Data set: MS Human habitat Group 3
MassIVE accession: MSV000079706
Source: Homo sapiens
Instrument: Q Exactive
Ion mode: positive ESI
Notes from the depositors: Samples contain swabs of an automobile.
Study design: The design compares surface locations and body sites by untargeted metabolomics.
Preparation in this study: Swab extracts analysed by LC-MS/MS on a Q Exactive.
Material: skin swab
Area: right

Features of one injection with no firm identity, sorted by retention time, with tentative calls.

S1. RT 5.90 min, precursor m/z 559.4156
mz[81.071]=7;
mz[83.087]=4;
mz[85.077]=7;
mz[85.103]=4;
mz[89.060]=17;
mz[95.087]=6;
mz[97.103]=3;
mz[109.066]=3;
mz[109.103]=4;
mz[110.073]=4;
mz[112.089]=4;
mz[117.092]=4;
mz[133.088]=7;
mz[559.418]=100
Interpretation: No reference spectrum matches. No formula scored well. Low-mass fragments fit 89.060 C4H9O2+, 85.077 C4H9N2+.

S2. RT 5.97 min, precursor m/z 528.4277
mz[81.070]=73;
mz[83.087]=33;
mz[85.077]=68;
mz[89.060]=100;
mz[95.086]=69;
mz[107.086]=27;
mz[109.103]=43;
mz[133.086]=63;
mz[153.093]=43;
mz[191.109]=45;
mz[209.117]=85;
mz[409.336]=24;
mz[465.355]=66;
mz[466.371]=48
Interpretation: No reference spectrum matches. No formula scored well. Low-mass fragments fit 95.086 C7H11+, 89.060 C4H9O2+, 85.077 C4H9N2+, 81.070 C6H9+.

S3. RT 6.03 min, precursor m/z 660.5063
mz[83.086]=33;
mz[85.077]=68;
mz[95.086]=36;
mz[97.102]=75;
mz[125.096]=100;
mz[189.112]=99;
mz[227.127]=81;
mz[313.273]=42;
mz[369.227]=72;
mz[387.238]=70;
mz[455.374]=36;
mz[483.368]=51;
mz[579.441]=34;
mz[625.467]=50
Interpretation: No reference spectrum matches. No formula scored well. Low-mass fragments fit 97.102 C7H13+, 95.086 C7H11+, 85.077 C4H9N2+, 83.086 C6H11+.

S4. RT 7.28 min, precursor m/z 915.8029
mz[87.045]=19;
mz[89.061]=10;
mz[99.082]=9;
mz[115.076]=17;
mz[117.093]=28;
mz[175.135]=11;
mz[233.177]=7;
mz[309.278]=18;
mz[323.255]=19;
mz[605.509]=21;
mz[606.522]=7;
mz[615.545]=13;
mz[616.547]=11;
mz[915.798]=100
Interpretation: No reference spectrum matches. No formula scored well. Low-mass fragments fit 115.076 C6H11O2+, 87.045 C4H7O2+.

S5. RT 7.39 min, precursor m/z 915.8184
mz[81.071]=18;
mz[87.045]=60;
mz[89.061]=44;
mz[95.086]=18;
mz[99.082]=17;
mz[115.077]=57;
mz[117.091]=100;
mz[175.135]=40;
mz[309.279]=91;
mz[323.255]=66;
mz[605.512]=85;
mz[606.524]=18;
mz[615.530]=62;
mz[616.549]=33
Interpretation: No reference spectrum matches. No formula scored well. Low-mass fragments fit 117.091 C6H13O2+, 87.045 C4H7O2+.

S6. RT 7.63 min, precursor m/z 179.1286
mz[95.061]=26 = C5H7N2+ (C4H8N2 lost);
mz[97.076]=14 = C5H9N2+ (C4H6N2 lost);
mz[109.076]=8 = C6H9N2+ (C3H6N2 lost);
mz[110.072]=22 = C5H8N3+ (C4H7N lost);
mz[111.092]=9 = C6H11N2+ (C3H4N2 lost);
mz[112.087]=14 = C5H10N3+ (C4H5N lost);
mz[116.972]=11;
mz[122.072]=12 = C6H8N3+ (C3H7N lost);
mz[136.087]=25 = C7H10N3+ (C2H5N lost);
mz[137.082]=100 = C6H9N4+ (C3H6 lost);
mz[138.102]=24 = C7H12N3+ (C2H3N lost);
mz[139.098]=12 = C6H11N4+ (C3H4 lost);
mz[162.102]=10 = C9H12N3+ (NH3 lost);
mz[179.129]=30 = precursor
Interpretation: Composition C9H15N4+; not identified further. This scan alone may not settle the call.

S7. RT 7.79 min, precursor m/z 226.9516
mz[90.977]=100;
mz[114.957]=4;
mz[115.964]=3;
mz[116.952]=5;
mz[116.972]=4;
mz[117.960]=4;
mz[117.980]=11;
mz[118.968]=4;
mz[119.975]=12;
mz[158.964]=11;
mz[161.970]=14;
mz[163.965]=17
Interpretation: Likely inorganic or metal-containing ion.

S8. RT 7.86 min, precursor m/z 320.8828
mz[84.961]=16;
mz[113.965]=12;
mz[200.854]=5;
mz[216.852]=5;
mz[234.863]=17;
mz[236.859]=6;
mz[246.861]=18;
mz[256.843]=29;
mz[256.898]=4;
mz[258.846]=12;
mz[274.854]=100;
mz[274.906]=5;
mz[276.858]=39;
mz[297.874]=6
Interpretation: Likely inorganic or metal-containing ion.
